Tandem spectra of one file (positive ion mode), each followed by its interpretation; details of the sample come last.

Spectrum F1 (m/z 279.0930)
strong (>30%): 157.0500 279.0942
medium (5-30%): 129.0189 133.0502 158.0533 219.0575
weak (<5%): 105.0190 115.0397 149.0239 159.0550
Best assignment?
Ion formula probably C18H16OP+. Some main peaks are unassigned, so the spectrum may be mixed. RT 11.2 min.

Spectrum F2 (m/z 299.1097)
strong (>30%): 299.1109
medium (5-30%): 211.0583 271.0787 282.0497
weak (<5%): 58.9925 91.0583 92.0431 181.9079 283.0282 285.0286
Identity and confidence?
Tentatively Triethyl citrate, CCOC(=O)CC(O)(CC(=O)OCC)C(=O)OCC or a related isomer (C12H20O7, [M+Na]+). RT 11.2 min.

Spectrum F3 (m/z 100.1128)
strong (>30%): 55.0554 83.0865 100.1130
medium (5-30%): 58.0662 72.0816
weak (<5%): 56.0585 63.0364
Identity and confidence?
Likely Cyclohexylamine, NC1CCCCC1 (C6H13N, [M+H]+). Class: Organonitrogen compounds. RT 11.2 min.
Annotated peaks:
55.0554 C4H7+ loss of C2H7N
58.0662 C3H8N+ loss of C3H6
72.0816 C4H10N+ loss of C2H4
83.0865 C6H11+ loss of NH3
100.1130 precursor
Ranked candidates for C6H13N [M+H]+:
Cyclohexylamine, NC1CCCCC1, p=0.72
other, p=0.28

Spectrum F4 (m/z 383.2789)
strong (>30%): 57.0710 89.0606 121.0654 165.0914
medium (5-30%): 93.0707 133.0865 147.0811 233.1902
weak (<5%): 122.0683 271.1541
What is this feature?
Likely Triton X-45(n=4), CC(C)(C)CC(C)(C)c1ccc(OCCOCCOCCOCCO)cc1 (C22H38O5, [M+H]+). Class: Benzene and substituted derivatives. RT 11.1 min.
Annotated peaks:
57.0710 C4H9+
93.0707 C7H9+
121.0654 C8H9O+
147.0811 C10H11O+
165.0914 C10H13O2+
233.1902 C16H25O+
271.1541 C14H23O5+
Ranked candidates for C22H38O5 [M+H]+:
Triton X-45(n=4), CC(C)(C)CC(C)(C)c1ccc(OCCOCCOCCOCCO)cc1, p=0.76
other, p=0.24

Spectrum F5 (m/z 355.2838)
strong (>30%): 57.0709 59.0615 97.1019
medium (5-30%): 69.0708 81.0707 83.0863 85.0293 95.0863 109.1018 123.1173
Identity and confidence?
Ion formula probably C21H39O4+. The call may need more than this one scan. RT 11.3 min.
Annotated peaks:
57.0709 C4H9+
69.0708 C5H9+
81.0707 C6H9+
83.0863 C6H11+
85.0293 C4H5O2+
95.0863 C7H11+
97.1019 C7H13+
109.1018 C8H13+
123.1173 C9H15+

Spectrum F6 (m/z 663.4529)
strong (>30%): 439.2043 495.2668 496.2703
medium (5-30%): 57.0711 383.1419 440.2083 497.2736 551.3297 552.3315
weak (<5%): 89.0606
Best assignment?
Likely Tris(2,4-di-tert-butylphenyl)phosphate, CC(C)(C)c1ccc(OP(=O)(Oc2ccc(C(C)(C)C)cc2C(C)(C)C)Oc2ccc(C(C)(C)C)cc2C(C)(C)C)c(C(C)(C)C)c1 (C42H63O4P, [M+H]+). RT 11.2 min.
Annotated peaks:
57.0711 C4H9+
383.1419 C22H24O4P+
439.2043 C26H32O4P+
495.2668 C30H40O4P+
551.3297 C34H48O4P+
Ranked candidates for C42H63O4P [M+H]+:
Tris(2,4-di-tert-butylphenyl)phosphate, CC(C)(C)c1ccc(OP(=O)(Oc2ccc(C(C)(C)C)cc2C(C)(C)C)Oc2ccc(C(C)(C)C)cc2C(C)(C)C)c(C(C)(C)C)c1, p=0.82
other, p=0.18

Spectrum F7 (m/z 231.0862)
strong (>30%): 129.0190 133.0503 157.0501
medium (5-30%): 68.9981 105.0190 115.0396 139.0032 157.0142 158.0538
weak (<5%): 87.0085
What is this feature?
Likely formula C10H14O6 ([M+H]+, ion C10H15O6+). RT 11.2 min.
Annotated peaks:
68.9981 C3HO2+
87.0085 C3H3O3+
105.0190 C3H5O4+
115.0396 C5H7O3+
129.0190 C5H5O4+
133.0503 C5H9O4+ loss of C5H6O2
157.0142 C6H5O5+ loss of C4H10O
157.0501 C7H9O4+ loss of C3H6O2
Ranked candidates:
5-ethoxy-3-ethoxycarbonyl-3-hydroxy-5-oxopentanoic acid, CCOC(=O)CC(O)(CC(=O)O)C(=O)OCC as [M+H-H2O]+, p=0.07
CCOC(=O)CC(=O)CC(=O)C(=O)OCC as [M+H]+ (in silico), p=0.06
CCOC(=O)CC(O)(CC(=O)OCC)C(=O)O as [M+H-H2O]+, p=0.05
other, p=0.82

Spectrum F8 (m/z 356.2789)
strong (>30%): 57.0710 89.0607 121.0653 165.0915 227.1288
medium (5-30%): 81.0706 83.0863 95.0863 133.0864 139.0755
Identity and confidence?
Likely CC(C)(C)CC(C)(C)c1ccc(OCCOCCOCCO)cc1 (C20H34O4, [M+NH4]+). Class: Benzene and substituted derivatives. RT 11.1 min.
Annotated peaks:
57.0710 C4H9+
81.0706 C6H9+
83.0863 C6H11+
95.0863 C7H11+
121.0653 C8H9O+
139.0755 C8H11O2+
165.0915 C10H13O2+
227.1288 C12H19O4+
Ranked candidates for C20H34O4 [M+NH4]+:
CC(C)(C)CC(C)(C)c1ccc(OCCOCCOCCO)cc1, p=0.70
other, p=0.30

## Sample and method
Species: Homo sapiens
Mass spectrometer: Q Exactive
Material: cultured cells
Project: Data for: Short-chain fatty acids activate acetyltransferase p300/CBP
